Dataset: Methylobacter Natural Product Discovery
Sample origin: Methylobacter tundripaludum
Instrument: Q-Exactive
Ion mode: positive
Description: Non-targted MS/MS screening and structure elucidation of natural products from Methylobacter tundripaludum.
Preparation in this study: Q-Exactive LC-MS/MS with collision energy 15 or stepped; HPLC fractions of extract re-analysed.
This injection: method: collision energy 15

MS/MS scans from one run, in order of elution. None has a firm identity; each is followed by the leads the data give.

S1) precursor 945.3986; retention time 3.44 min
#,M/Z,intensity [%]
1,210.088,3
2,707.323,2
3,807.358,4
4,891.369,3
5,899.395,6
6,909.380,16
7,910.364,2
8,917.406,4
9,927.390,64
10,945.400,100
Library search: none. No formula scored well. Neutral losses: H2O to 927.390, 2 H2O to 909.380.

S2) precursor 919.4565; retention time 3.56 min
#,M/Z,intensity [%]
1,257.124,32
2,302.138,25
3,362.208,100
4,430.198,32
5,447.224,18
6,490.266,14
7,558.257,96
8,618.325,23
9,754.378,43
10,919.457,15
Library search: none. No formula scored well.

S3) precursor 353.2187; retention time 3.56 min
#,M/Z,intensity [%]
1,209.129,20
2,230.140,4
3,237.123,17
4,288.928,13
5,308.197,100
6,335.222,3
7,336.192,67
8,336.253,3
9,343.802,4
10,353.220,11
Best ion formula, uncertain: C17H29N4O4+. Estimated probability 0.76.
Annotated peaks: 353.220: C17H29N4O4+ (precursor); 336.192: C17H26N3O4+ loss of NH3; 308.197: C16H26N3O3+ loss of CH3NO; 237.123: C12H17N2O3+; 209.129: C11H17N2O2+
